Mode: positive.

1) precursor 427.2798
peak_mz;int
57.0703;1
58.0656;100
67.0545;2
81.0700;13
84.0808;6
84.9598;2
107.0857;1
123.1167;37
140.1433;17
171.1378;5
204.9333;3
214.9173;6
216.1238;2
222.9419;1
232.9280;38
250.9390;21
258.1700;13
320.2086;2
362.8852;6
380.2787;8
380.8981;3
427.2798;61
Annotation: C22H39N2O6+; most likely C22H38N2O6 as [M+H]+. No structure assigned. A better scan would help confirm this. Confidence 0.70. Retention 4.7 min.
Peak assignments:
58.0656: C3H8N+
81.0700: C6H9+
84.0808: C5H10N+
123.1167: C9H15+
140.1433: C9H18N+
171.1378: C10H19O2+
258.1700: C13H24NO4+
427.2798: C22H39N2O6+ precursor

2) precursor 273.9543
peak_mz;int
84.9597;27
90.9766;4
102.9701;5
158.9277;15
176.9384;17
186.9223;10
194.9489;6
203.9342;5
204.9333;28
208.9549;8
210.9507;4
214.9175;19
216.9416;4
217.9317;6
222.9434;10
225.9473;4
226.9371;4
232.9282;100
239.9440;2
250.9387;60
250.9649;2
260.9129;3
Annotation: Reads as inorganic or metal-containing ion. Confidence 0.80. Retention 4.7 min.

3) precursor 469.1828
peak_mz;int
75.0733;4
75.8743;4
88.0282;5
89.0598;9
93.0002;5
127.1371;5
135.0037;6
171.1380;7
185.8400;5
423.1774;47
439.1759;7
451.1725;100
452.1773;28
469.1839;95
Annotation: Ion formula probably C24H30NaO8+. A better scan would help confirm this. Confidence 0.74. Retention 4.7 min.
Peak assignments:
89.0598: C4H9O2+
171.1380: C10H19O2+
423.1774: C23H28NaO6+ loss of CH2O2
451.1725: C24H28NaO7+ loss of H2O
469.1839: C24H30NaO8+ precursor

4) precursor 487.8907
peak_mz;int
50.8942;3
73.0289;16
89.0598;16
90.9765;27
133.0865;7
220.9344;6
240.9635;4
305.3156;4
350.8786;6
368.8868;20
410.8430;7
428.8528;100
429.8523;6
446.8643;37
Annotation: Reads as inorganic or metal-containing ion. Confidence 0.80. Retention 4.7 min.

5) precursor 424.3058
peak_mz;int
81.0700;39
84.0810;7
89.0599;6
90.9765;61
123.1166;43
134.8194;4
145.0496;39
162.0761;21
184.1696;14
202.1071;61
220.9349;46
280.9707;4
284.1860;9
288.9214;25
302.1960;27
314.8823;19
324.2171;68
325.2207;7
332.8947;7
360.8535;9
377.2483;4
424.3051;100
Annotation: Ion formula C24H42NO5+; adduct and structure open. A better scan would help confirm this. Confidence 0.91. Retention 4.8 min.
Peak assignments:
81.0700: C6H9+
123.1166: C9H15+
145.0496: C6H9O4+
162.0761: C6H12NO4+
184.1696: C11H22NO+
202.1071: C9H16NO4+
284.1860: C15H26NO4+
302.1960: C15H28NO5+
324.2171: C18H30NO4+
424.3051: C24H42NO5+ precursor

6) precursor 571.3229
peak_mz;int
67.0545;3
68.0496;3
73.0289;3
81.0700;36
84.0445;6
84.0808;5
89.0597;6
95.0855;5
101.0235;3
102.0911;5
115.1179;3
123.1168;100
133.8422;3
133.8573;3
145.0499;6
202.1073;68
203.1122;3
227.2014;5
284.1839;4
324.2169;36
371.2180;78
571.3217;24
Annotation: Ion formula probably C31H48NaO8+. Another ion of the same compound would help confirm this. Confidence 0.51. Retention 4.7 min.
Peak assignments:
81.0700: C6H9+
95.0855: C7H11+
123.1168: C9H15+
145.0499: C6H9O4+
227.2014: C14H27O2+
371.2180: C21H32NaO4+
571.3217: C31H48NaO8+ precursor

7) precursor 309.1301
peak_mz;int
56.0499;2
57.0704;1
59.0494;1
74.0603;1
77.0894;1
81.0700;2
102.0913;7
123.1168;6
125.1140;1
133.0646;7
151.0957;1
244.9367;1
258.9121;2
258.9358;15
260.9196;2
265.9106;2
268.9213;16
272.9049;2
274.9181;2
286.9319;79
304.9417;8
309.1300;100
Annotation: Ion formula probably C14H22NaO6+. A better scan would help confirm this. Some main peaks are unassigned, so the spectrum may be mixed. Retention 4.8 min.

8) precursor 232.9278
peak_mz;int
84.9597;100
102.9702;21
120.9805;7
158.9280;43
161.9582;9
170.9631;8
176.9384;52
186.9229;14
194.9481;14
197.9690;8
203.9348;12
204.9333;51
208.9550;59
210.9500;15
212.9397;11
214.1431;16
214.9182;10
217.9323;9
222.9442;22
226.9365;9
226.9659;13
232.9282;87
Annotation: Reads as inorganic or metal-containing ion. Confidence 0.80. Retention 4.8 min.

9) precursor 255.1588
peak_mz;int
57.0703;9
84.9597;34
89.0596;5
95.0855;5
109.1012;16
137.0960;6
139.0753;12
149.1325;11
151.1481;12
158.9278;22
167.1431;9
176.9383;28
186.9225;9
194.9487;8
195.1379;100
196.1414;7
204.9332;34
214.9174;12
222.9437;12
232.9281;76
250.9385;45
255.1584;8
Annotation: Ion formula C14H23O4+; adduct and structure open. A better scan would help confirm this. Some main peaks are unassigned, so the spectrum may be mixed. Retention 4.7 min.

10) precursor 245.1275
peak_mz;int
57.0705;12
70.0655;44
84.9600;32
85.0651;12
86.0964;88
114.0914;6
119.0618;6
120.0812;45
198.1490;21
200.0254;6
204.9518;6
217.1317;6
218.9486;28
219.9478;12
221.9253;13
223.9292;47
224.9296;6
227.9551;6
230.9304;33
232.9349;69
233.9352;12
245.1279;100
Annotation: Small ions: 120.0812 C8H10N+, 114.0914 C6H12NO+, 86.0964 C5H12N+, 85.0651 C5H9O+, 70.0655 C4H8N+, 57.0705 C4H9+. Possible markers: 120.0812 (phenylalanine immonium), 86.0964 (leucine or isoleucine immonium), 70.0655 (proline immonium). No formula scored well. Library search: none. Retention 4.7 min.

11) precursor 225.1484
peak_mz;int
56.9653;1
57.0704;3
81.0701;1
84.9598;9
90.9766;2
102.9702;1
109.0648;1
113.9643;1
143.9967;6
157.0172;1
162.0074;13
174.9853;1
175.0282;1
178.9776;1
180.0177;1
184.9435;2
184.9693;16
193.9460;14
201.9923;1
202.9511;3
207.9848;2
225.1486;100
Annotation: Ion formula probably C13H21O3+. A better scan would help confirm this. Retention 4.7 min.

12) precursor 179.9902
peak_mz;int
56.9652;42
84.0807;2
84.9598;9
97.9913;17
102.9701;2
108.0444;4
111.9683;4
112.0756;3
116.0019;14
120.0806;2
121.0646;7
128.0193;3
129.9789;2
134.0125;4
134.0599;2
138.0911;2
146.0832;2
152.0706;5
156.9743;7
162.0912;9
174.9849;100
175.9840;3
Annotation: Reads as calcium adduct ion (CaC5H6N3S+). Confidence 0.62. Retention 4.7 min.

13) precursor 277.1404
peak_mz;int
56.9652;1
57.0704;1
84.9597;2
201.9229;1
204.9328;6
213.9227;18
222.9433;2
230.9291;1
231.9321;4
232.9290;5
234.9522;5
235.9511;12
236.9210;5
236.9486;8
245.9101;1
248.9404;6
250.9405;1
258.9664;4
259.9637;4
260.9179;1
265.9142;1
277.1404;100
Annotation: Reads as inorganic or metal-containing ion. Confidence 0.80. Retention 4.7 min.

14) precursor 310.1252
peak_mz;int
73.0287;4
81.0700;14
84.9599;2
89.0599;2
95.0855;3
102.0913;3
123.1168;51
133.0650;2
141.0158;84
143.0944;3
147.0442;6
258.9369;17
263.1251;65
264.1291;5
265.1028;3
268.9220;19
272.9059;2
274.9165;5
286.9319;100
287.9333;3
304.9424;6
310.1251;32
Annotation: Small ions: 123.1168 C9H15+, 81.0700 C6H9+. No formula scored well. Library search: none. Retention 4.7 min.

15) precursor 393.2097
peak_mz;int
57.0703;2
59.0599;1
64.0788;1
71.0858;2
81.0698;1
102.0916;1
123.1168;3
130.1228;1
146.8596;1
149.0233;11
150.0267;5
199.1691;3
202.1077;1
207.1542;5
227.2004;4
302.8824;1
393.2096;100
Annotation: C21H30NO6+; most likely C21H29NO6 as [M+H]+. No structure assigned. What was isolated is the M+1 isotope of that ion. Confidence 0.71. Retention 4.7 min.

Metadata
MS platform: Q Exactive
This injection: blank or medium control
Study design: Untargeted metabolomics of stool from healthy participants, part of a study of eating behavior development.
Method: C18 RP-UHPLC, Q Exactive, positive mode
Title: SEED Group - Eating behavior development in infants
Keywords: Metabolomics
